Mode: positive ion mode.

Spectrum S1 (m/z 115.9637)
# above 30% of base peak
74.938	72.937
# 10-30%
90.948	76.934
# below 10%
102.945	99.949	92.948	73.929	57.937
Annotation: Likely inorganic or metal-containing ion. (p = 0.80). Retention 12.3 min.

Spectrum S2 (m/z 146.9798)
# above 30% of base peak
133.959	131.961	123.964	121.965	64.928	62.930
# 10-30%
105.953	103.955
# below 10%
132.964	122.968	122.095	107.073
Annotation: Likely inorganic or metal-containing ion. (p = 0.80). Retention 12.1 min.

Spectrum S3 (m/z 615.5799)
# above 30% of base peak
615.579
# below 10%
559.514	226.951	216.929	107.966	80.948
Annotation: Likely inorganic or metal-containing ion. This scan alone may not settle the call. (p = 0.78). Retention 11.9 min.

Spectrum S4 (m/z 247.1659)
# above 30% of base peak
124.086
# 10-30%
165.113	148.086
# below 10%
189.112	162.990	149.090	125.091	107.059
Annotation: Best ion formula, uncertain: C12H19N6+. (p = 0.74). Retention 12.2 min.
Fragment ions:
- m/z 107.059 C6H7N2+
- m/z 124.086 C6H10N3+
- m/z 148.086 C8H10N3+ loss of C4H9N3
- m/z 165.113 C8H13N4+ loss of C4H6N2

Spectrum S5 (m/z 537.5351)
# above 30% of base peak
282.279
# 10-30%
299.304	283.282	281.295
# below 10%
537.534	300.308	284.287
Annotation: [M+H]+ of C34H68N2O2; a weak lead is N-[2-(hexadecanoylamino)ethyl]hexadecanamide, CCCCCCCCCCCCCCCC(=O)NCCNC(=O)CCCCCCCCCCCCCCC or something close to it. Class: Fatty Acyls. (p = 0.68). Retention 11.5 min.
Fragment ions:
- m/z 281.295 C18H37N2+
- m/z 282.279 C18H36NO+
- m/z 299.304 C18H39N2O+
- m/z 537.534 precursor
Chance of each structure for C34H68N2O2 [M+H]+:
- N-[2-(hexadecanoylamino)ethyl]hexadecanamide, CCCCCCCCCCCCCCCC(=O)NCCNC(=O)CCCCCCCCCCCCCCC 0.68
- none of these 0.32

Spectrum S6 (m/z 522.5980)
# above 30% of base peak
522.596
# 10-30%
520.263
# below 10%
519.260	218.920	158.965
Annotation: Best ion formula, uncertain: C36H76N+. This scan alone may not settle the call. Retention 11.8 min.

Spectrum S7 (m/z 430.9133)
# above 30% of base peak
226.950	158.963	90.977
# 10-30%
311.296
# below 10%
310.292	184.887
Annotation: Likely inorganic or metal-containing ion. (p = 0.80). Retention 12.2 min.

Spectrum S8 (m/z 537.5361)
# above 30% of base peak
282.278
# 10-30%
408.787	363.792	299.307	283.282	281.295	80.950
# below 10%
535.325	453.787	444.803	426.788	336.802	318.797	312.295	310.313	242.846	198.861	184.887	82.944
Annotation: [M+H]+ of C34H68N2O2; a weak lead is N-[2-(hexadecanoylamino)ethyl]hexadecanamide, CCCCCCCCCCCCCCCC(=O)NCCNC(=O)CCCCCCCCCCCCCCC or something close to it. Class: Fatty Acyls. (p = 0.62). Retention 12.1 min.
Fragment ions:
- m/z 281.295 C18H37N2+
- m/z 282.278 C18H36NO+
- m/z 299.307 C18H39N2O+
Chance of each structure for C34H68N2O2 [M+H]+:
- N-[2-(hexadecanoylamino)ethyl]hexadecanamide, CCCCCCCCCCCCCCCC(=O)NCCNC(=O)CCCCCCCCCCCCCCC 0.62
- none of these 0.38

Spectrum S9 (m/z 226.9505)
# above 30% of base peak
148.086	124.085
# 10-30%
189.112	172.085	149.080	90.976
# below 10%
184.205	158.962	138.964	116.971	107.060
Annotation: Likely inorganic or metal-containing ion. This scan alone may not settle the call. (p = 0.76). Retention 12.2 min.

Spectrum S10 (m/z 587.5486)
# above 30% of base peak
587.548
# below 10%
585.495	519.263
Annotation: Likely inorganic or metal-containing ion. This scan alone may not settle the call. (p = 0.78). Retention 11.6 min.

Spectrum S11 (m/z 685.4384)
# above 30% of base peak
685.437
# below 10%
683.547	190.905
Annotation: Ion formula C42H63NaO4P+; adduct and structure open. Another ion of the same compound would help confirm this. Retention 11.2 min.

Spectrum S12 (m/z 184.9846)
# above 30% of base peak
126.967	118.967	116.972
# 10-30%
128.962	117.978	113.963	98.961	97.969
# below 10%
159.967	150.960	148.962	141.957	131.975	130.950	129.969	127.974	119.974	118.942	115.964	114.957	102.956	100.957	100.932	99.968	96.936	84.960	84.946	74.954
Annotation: Likely inorganic or metal-containing ion. (p = 0.80). Retention 12.3 min.

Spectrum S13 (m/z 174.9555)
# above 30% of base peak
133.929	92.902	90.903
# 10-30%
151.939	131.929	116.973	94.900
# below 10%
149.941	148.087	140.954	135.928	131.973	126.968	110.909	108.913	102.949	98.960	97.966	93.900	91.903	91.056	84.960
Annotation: Likely inorganic or metal-containing ion. (p = 0.80). Retention 12.3 min.

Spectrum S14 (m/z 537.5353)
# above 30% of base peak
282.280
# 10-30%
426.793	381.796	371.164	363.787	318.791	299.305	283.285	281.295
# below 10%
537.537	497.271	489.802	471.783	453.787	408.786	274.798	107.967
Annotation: [M+H]+ of C34H68N2O2; a weak lead is N-[2-(hexadecanoylamino)ethyl]hexadecanamide, CCCCCCCCCCCCCCCC(=O)NCCNC(=O)CCCCCCCCCCCCCCC or something close to it. (p = 0.64). Retention 11.1 min.
Fragment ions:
- m/z 281.295 C18H37N2+
- m/z 282.280 C18H36NO+
- m/z 299.305 C18H39N2O+
- m/z 537.537 precursor
Chance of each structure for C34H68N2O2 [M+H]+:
- N-[2-(hexadecanoylamino)ethyl]hexadecanamide, CCCCCCCCCCCCCCCC(=O)NCCNC(=O)CCCCCCCCCCCCCCC 0.64
- none of these 0.36

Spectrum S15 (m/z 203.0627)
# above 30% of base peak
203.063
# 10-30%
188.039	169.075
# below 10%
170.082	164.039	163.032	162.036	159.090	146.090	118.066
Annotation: Best ion formula, uncertain: C11H11N2S+. (p = 0.53). Retention 12.1 min.
Fragment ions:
- m/z 118.066 C8H8N+ loss of C3H3NS
- m/z 162.036 C9H8NS+ loss of C2H3N
- m/z 163.032 C8H7N2S+ loss of C3H4
- m/z 164.039 C8H8N2S+•
- m/z 169.075 C11H9N2+ loss of H2S
- m/z 170.082 C11H10N2+•
- m/z 188.039 C10H8N2S+•
- m/z 203.063 precursor
Chance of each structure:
- 1,6-dimethyl-[1,3]thiazolo[3,2-a]benzimidazole, Cc1ccc2c(c1)nc1scc(C)n12 as [M+H]+ 0.17
- Cc1ccc2nc3scc(C)n3c2c1 as [M+H]+ (in silico) 0.07
- 1,4-dimethyl-[1,3]thiazolo[3,2-a]benzimidazol-4-ium, Cc1csc2n1c1ccccc1[n+]2C as [M]+ 0.03
- none of these 0.73

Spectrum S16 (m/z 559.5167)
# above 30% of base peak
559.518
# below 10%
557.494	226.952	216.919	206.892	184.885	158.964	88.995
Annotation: Likely inorganic or metal-containing ion. This scan alone may not settle the call. (p = 0.78). Retention 12.1 min.

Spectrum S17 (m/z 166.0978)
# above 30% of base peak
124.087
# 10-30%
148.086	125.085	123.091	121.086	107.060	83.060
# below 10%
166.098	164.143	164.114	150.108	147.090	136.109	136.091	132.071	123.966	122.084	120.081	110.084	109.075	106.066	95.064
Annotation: Likely formula C8H11N3O ([M+H]+, ion C8H12N3O+). (p = 0.87). Retention 12.2 min.
Fragment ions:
- m/z 83.060 C4H7N2+ loss of C4H5NO
- m/z 106.066 C7H8N+ loss of CH4N2O
- m/z 107.060 C6H7N2+ loss of C2H5NO
- m/z 109.075 C6H9N2+ loss of C2H3NO
- m/z 123.091 C7H11N2+ loss of HNCO
- m/z 124.087 C6H10N3+ loss of C2H2O
- m/z 148.086 C8H10N3+ loss of H2O
- m/z 166.098 precursor

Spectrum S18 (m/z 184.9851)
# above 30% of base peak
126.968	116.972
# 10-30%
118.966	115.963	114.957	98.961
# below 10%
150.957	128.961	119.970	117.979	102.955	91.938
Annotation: Likely inorganic or metal-containing ion. (p = 0.80). Retention 11.2 min.

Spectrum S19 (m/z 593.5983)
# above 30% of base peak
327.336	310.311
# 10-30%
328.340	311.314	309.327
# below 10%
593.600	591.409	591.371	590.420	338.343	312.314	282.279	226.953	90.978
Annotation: Likely CCCCCCCCCCCCCCCCCC(=O)NCCNC(=O)CCCCCCCCCCCCCCCCC or a close isomer (C38H76N2O2, [M+H]+). Class: Fatty Acyls. (p = 0.75). Retention 12.0 min.
Fragment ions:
- m/z 282.279 C18H36NO+
- m/z 309.327 C20H41N2+
- m/z 310.311 C20H40NO+
- m/z 327.336 C20H43N2O+
- m/z 593.600 precursor
Chance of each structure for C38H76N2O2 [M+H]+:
- CCCCCCCCCCCCCCCCCC(=O)NCCNC(=O)CCCCCCCCCCCCCCCCC 0.75
- none of these 0.25

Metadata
Source: Acinonyx jubatus
MS platform: maXis
Study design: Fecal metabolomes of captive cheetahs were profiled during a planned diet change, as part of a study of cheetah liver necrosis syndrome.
Material: feces
Extract: 50% methanol
Method: C18 UHPLC, maXis Q-TOF, positive mode
Treatment: diet transition phase 2
Title: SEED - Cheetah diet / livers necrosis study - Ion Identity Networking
